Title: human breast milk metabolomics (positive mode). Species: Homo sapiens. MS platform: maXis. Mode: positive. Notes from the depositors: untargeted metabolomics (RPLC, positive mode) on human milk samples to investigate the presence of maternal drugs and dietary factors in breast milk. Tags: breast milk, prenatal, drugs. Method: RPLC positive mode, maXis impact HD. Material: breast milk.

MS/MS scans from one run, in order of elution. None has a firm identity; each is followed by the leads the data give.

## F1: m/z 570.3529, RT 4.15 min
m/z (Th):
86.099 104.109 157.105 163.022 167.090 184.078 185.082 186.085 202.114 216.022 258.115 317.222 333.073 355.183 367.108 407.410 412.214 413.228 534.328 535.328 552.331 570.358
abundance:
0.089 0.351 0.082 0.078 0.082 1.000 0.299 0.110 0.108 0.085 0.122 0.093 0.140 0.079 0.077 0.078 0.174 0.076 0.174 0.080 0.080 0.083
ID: Tentative composition C30H53NO7P+. A better scan would help confirm this. Some main peaks are unassigned, so the spectrum may be mixed.

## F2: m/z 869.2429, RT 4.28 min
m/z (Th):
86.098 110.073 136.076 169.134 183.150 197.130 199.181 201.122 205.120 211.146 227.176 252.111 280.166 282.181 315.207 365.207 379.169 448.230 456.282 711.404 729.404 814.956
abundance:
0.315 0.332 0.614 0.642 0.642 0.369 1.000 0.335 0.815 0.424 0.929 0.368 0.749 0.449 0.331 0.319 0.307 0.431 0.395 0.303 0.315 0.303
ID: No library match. Formula: undetermined. Low-mass fragments fit 86.098 C5H12N+. Often a marker: 86.098 (leucine or isoleucine immonium); isomers are possible.

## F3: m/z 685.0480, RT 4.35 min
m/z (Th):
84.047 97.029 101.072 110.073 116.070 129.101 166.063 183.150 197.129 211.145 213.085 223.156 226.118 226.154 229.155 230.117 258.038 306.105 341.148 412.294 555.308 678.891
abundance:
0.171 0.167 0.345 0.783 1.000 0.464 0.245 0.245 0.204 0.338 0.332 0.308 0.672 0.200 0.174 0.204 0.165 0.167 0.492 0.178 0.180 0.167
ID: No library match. Formula: undetermined. Low-mass fragments fit 116.070 C5H10NO2+, 101.072 C4H9N2O+.

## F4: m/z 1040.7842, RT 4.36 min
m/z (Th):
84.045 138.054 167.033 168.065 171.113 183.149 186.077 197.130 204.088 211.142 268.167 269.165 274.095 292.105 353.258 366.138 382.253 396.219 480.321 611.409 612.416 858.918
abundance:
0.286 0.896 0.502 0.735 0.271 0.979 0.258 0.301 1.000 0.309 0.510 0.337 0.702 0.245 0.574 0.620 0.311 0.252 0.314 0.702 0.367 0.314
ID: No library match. Formula: undetermined. Low-mass fragments fit 84.045 C4H6NO+. Often a marker: 84.045 (glutamate or glutamine fragment); isomers are possible.

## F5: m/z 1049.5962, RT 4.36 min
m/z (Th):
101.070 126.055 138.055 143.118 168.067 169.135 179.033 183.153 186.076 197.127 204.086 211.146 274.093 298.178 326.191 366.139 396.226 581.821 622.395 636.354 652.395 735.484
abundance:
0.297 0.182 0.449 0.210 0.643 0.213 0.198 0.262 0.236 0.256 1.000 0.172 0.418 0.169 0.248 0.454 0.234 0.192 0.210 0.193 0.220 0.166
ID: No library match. Formula: undetermined. Low-mass fragments fit 169.135 C9H17N2O+, 101.070 C4H9N2O+.

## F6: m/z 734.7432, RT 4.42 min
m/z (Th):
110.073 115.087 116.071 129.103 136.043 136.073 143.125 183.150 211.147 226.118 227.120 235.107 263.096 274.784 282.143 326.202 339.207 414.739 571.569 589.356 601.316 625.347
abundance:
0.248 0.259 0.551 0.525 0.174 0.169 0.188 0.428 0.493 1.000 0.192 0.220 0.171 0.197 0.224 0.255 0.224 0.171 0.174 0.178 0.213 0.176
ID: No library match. Formula: undetermined. Low-mass fragments fit 116.071 C5H10NO2+, 115.087 C5H11N2O+.

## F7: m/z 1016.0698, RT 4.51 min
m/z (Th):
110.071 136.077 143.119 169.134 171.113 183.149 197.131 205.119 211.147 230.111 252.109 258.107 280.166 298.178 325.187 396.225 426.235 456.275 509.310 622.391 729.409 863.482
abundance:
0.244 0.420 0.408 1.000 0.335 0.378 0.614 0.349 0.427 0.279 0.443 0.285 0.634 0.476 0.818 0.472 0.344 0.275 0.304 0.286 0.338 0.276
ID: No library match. Formula: undetermined.

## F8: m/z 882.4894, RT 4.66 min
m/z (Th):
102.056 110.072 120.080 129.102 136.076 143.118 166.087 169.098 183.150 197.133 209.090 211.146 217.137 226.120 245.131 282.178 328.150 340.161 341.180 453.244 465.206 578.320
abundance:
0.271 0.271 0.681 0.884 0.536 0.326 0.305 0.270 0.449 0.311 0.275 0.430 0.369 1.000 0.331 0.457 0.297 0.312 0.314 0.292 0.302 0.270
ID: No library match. Formula: undetermined. Low-mass fragments fit 102.056 C4H8NO2+.

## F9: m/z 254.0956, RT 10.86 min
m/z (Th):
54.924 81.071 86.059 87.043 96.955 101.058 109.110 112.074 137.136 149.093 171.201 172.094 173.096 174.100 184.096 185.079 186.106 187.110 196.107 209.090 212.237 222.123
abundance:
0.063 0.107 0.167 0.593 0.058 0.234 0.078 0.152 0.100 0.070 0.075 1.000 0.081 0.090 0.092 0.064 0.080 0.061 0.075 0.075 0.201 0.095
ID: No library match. Ranked ion formulas (unconfirmed): C11H16N3O2S+ 0.21. Low-mass fragments fit 87.043 C4H7O2+, 86.059 C4H8NO+, 81.071 C6H9+.

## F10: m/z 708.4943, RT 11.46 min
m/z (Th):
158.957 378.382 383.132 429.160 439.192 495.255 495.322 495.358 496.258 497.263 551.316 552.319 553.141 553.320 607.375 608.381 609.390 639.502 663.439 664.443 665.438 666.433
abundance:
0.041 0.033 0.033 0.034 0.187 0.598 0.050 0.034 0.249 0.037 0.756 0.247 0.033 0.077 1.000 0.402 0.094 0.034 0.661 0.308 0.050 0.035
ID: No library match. Ranked ion formulas (unconfirmed): C40H71NO7P+ 0.13. Neutral losses: C2H7N to 663.439.

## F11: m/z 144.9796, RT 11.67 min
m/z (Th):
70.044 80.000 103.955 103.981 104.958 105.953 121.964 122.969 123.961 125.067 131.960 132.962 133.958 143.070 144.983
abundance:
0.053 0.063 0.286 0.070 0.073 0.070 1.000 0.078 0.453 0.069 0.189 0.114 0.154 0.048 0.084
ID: Likely inorganic or metal-containing ion.

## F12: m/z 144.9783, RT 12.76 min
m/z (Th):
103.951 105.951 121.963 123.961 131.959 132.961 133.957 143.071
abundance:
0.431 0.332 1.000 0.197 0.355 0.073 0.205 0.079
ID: Likely inorganic or metal-containing ion.

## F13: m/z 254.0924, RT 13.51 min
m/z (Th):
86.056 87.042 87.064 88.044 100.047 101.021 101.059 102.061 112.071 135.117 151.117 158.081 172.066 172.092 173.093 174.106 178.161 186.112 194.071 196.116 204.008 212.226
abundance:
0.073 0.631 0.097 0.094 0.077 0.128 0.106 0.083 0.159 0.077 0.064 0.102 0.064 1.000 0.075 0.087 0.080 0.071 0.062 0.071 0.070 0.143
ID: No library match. Formula: undetermined.
